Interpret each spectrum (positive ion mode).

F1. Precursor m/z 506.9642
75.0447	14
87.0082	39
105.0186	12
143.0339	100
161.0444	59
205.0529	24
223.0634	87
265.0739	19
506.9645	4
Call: Low-mass fragments fit 105.0186 C3H5O4+, 87.0082 C3H3O3+, 75.0447 C3H7O2+. No formula scored well. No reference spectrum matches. RT 7.0 min.

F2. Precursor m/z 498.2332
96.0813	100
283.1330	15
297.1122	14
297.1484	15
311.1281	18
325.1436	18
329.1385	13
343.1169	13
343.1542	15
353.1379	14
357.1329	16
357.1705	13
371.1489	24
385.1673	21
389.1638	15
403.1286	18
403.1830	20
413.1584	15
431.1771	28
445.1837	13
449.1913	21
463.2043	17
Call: Composition C24H36NO10+; not identified further. A better scan would help confirm this. RT 7.0 min.

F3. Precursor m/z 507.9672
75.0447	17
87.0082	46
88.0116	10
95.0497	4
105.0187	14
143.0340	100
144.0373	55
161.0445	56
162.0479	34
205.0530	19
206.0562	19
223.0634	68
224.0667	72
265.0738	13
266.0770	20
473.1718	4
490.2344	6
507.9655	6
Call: Low-mass fragments fit 143.0340 C6H7O4+, 105.0187 C3H5O4+, 87.0082 C3H3O3+. No formula scored well. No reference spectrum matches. RT 7.0 min.

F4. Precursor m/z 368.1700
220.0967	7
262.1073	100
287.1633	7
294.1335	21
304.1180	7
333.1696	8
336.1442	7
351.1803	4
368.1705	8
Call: Best ion formula, uncertain: C18H26NO7+. Estimated probability 0.62. RT 7.0 min.

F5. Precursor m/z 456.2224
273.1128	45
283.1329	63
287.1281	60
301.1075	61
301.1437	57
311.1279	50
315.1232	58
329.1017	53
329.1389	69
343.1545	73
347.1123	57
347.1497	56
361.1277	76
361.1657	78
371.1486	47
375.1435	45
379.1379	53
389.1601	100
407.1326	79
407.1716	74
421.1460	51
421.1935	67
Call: C22H34NO9+; most likely C22H30O9 as [M+NH4]+. No structure assigned. RT 7.0 min.

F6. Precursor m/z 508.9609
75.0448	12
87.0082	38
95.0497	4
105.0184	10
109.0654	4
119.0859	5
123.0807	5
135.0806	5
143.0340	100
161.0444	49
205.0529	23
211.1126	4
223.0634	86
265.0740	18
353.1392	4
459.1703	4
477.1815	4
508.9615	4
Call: Low-mass fragments fit 143.0340 C6H7O4+, 105.0184 C3H5O4+, 87.0082 C3H3O3+. No formula scored well. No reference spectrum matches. RT 7.0 min.

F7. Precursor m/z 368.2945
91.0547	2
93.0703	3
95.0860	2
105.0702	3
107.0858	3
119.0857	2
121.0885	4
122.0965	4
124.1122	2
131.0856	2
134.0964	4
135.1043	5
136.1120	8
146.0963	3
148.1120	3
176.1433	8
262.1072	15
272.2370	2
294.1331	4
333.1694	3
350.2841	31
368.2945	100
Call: Precursor loses H2O to 350.2841. Low-mass fragments fit 136.1120 C9H14N+, 134.0964 C9H12N+, 122.0965 C8H12N+, 107.0858 C8H11+, 105.0702 C8H9+. No formula scored well. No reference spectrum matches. RT 7.0 min.

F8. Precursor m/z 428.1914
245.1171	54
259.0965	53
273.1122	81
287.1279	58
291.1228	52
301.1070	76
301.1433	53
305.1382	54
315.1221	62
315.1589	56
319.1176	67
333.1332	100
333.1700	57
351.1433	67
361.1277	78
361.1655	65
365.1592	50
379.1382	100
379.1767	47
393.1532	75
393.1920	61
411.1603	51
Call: C20H30NO9+; most likely C20H26O9 as [M+NH4]+. No structure assigned. RT 7.1 min.

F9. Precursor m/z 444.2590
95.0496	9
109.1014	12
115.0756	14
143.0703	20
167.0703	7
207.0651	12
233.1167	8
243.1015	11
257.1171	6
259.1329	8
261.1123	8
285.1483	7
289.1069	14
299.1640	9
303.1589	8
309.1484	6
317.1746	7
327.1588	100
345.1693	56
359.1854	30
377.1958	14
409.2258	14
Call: C22H38NO8+; most likely C22H34O8 as [M+NH4]+. No structure assigned. RT 7.1 min.

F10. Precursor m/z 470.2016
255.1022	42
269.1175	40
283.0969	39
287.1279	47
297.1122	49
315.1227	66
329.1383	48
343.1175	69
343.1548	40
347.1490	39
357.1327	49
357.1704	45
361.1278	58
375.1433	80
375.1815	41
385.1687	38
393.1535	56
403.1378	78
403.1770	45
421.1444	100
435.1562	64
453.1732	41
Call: C22H32NO10+; most likely C22H28O10 as [M+NH4]+. No structure assigned. RT 7.1 min.

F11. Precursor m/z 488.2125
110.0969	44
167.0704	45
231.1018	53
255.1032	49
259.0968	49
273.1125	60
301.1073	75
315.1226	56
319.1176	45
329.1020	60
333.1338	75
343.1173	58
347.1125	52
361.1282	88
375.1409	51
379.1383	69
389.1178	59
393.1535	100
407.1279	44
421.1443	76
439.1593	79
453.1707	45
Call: Best ion formula, uncertain: C22H34NO11+. RT 7.1 min.

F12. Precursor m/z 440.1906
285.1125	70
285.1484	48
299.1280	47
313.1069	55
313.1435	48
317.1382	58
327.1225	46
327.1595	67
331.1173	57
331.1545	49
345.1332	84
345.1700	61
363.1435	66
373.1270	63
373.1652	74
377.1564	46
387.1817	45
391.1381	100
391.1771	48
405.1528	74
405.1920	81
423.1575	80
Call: C21H30NO9+; most likely C21H26O9 as [M+NH4]+. No structure assigned. RT 7.1 min.

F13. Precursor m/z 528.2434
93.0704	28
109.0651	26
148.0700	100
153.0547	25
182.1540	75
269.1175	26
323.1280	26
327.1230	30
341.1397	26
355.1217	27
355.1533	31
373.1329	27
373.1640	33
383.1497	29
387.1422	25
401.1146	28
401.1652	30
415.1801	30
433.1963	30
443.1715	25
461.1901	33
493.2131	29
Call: Low-mass fragments fit 153.0547 C8H9O3+, 109.0651 C7H9O+, 93.0704 C7H9+. No formula scored well. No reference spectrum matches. RT 7.1 min.

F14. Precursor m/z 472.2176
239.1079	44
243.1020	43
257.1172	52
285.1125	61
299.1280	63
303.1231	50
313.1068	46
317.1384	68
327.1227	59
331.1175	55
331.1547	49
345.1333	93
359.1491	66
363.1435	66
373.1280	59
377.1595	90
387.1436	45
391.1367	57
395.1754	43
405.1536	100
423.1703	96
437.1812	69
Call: Precursor loses H2O + NH3 to 437.1812. C22H34NO10+; most likely C22H30O10 as [M+NH4]+. No structure assigned. RT 7.2 min.

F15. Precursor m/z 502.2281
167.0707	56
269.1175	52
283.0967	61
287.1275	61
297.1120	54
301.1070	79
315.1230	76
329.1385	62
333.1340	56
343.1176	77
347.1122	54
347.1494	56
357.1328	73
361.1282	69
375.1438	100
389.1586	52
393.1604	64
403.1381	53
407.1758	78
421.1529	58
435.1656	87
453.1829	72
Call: Reads as calcium adduct ion (CaC18H39N4O8Na+). Estimated probability 0.50. RT 7.2 min.

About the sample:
Source given for the study: environmental samples
Instrument: Q Exactive
Preparation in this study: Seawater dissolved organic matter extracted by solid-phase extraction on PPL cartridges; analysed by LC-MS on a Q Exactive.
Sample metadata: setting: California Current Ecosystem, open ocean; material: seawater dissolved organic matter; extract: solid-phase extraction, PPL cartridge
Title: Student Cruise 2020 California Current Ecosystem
